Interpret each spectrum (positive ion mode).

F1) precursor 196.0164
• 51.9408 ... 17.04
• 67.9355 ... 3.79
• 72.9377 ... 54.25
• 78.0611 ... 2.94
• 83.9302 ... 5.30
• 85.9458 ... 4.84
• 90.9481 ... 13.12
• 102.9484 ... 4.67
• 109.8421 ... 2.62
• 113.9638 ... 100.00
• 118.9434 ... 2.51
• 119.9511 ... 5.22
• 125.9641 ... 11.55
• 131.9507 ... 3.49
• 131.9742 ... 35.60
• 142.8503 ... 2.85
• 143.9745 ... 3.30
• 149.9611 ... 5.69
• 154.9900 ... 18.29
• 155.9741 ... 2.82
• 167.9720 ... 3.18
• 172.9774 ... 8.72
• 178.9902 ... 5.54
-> Likely inorganic or metal-containing ion. Estimated probability 0.80. Retention time: 676 s.

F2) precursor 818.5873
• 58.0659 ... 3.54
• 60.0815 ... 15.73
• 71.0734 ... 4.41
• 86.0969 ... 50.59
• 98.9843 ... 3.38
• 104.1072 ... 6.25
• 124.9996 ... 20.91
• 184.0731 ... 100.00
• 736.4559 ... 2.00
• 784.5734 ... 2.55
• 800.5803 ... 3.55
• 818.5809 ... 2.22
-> Tentatively the lipid PC 36:2;O2 (C44H84NO10P, [M+H]+). Estimated probability 0.68. Retention time: 681 s.
Peak formulas, by exact mass: 60.0815: C3H10N+; 86.0969: C5H12N+; 104.1072: C5H14NO+; 124.9996: C2H6O4P+; 184.0731: C5H15NO4P+

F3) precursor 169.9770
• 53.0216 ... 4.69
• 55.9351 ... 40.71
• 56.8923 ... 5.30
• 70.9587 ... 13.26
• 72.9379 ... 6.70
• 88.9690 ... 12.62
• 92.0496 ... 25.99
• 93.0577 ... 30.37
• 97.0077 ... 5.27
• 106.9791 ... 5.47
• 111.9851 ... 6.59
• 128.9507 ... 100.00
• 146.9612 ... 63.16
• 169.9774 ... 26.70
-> Likely inorganic or metal-containing ion. Estimated probability 0.80. Retention time: 681 s.

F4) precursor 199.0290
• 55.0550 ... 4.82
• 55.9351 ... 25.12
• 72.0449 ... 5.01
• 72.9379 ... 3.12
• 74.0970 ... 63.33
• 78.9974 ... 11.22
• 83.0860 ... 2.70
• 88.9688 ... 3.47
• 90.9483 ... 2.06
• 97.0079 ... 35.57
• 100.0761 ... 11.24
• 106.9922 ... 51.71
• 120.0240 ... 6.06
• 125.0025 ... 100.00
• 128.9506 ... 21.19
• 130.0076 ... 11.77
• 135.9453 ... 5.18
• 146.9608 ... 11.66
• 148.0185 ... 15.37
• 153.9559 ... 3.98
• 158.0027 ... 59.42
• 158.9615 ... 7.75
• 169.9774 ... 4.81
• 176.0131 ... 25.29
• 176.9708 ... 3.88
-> No formula scored well. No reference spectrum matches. Retention time: 676 s.

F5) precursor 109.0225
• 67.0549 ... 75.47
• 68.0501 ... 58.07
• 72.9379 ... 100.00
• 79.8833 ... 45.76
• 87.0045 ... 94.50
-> Likely inorganic or metal-containing ion. A better scan would help confirm this. Estimated probability 0.77. Retention time: 679 s.

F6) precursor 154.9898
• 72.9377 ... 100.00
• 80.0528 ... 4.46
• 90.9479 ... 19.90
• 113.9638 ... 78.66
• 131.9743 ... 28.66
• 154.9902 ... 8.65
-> Likely inorganic or metal-containing ion. Estimated probability 0.80. Retention time: 680 s.

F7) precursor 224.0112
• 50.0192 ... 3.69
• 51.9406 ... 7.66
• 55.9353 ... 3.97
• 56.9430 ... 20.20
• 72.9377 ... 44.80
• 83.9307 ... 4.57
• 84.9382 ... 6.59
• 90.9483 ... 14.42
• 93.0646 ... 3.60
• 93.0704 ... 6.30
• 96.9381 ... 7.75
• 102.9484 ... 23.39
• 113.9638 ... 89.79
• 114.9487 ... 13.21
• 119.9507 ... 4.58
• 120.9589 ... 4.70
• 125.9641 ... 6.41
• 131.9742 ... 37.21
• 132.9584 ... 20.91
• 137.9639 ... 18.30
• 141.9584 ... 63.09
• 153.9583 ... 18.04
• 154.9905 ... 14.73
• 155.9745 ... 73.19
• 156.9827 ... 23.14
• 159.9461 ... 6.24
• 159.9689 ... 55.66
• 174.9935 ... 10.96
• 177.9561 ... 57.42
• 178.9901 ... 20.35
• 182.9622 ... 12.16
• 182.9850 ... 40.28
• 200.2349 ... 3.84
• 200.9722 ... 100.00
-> Likely inorganic or metal-containing ion. Estimated probability 0.80. Retention time: 681 s.

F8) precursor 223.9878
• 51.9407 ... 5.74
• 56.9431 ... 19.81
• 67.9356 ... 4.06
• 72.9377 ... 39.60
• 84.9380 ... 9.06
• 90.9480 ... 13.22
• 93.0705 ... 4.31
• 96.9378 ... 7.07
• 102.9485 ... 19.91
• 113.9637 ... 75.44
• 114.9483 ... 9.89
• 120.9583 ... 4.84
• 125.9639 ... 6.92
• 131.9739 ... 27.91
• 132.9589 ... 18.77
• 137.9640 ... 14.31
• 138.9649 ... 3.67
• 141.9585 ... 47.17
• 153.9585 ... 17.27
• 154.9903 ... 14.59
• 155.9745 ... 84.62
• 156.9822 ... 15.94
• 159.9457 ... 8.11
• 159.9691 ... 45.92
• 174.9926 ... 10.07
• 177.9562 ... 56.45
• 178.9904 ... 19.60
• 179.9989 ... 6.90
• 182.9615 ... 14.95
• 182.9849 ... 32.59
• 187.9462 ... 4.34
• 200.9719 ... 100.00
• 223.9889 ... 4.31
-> Likely inorganic or metal-containing ion. Estimated probability 0.80. Retention time: 680 s.

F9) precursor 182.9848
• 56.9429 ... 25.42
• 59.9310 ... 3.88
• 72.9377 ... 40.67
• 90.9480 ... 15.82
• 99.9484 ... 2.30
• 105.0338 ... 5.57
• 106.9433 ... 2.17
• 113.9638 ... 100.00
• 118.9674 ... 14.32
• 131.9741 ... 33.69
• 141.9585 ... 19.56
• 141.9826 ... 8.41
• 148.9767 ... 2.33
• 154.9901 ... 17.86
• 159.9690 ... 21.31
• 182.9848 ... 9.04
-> Likely inorganic or metal-containing ion. Estimated probability 0.80. Retention time: 678 s.

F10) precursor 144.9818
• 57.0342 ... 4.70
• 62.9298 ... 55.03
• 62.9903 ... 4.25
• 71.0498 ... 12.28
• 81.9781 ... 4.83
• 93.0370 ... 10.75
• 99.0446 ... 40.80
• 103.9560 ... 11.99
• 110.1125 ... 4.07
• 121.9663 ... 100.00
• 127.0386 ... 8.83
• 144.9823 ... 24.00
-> Likely inorganic or metal-containing ion. A better scan would help confirm this. Estimated probability 0.78. Retention time: 680 s.

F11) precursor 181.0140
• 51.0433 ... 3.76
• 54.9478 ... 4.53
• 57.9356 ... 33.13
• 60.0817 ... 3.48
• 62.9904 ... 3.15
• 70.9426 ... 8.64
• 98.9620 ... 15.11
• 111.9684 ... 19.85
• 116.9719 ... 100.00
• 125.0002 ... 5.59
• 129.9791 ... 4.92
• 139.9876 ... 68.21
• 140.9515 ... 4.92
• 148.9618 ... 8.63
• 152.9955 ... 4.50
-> Likely inorganic or metal-containing ion. Estimated probability 0.80. Retention time: 679 s.

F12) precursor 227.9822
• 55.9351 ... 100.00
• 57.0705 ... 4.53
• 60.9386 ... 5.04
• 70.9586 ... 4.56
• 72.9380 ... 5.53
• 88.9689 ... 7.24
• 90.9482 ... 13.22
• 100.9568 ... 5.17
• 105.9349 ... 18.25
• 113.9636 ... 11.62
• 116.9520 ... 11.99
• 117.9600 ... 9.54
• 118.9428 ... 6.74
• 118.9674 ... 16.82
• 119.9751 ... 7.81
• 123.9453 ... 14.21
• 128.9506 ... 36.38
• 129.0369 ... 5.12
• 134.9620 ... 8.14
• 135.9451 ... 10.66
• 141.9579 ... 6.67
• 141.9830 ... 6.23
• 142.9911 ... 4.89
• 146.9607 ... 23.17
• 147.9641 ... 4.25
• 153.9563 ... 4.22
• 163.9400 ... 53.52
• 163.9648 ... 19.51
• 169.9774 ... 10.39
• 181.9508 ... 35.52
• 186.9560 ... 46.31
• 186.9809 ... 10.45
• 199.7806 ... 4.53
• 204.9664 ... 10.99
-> Likely inorganic or metal-containing ion. Estimated probability 0.80. Retention time: 677 s.

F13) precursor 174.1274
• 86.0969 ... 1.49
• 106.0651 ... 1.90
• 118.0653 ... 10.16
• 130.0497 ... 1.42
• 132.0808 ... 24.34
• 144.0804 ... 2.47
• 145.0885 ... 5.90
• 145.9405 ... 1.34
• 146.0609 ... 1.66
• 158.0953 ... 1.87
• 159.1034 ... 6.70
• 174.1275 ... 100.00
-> Likely 2,2,4-Trimethyl-1,2-dihydroquinoline, CC1=CC(C)(C)Nc2ccccc21 (C12H15N, [M+H]+). Estimated probability 0.86. Retention time: 681 s.
Peak formulas, by exact mass: 86.0969: C5H12N+ loss of C7H4; 106.0651: C7H8N+ loss of C5H8; 118.0653: C8H8N+ loss of C4H8; 132.0808: C9H10N+ loss of C3H6; 144.0804: C10H10N+ loss of C2H6; 145.0885: C10H11N+•; 174.1275: C12H16N+ (precursor)
Possible structures for C12H15N [M+H]+ (probability): 2,2,4-Trimethyl-1,2-dihydroquinoline, CC1=CC(C)(C)Nc2ccccc21: 0.86; not listed: 0.14

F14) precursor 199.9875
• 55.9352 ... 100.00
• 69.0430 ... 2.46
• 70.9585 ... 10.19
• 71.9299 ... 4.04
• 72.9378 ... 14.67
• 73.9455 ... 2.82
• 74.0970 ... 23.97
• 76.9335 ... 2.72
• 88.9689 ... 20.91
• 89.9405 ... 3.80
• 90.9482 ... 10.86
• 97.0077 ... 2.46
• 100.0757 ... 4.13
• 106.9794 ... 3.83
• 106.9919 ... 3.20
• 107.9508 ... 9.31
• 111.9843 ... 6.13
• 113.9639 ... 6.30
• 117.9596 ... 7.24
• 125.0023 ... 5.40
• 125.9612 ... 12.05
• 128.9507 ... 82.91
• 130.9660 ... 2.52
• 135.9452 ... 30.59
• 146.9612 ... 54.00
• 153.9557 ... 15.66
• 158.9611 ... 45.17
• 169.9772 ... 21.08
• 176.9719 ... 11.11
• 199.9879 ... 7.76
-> Likely inorganic or metal-containing ion. Estimated probability 0.80. Retention time: 676 s.

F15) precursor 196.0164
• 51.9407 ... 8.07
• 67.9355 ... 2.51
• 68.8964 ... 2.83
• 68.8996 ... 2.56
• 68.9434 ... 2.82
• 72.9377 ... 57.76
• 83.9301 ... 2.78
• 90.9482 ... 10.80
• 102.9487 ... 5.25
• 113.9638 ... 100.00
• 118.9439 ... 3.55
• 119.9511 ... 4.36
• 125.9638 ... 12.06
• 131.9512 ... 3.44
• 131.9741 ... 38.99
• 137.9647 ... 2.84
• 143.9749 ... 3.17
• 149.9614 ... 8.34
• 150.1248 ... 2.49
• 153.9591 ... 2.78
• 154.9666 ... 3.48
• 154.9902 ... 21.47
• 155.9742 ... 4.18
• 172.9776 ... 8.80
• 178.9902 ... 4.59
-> Likely inorganic or metal-containing ion. Estimated probability 0.80. Retention time: 682 s.

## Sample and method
Instrument: Q Exactive
Preparation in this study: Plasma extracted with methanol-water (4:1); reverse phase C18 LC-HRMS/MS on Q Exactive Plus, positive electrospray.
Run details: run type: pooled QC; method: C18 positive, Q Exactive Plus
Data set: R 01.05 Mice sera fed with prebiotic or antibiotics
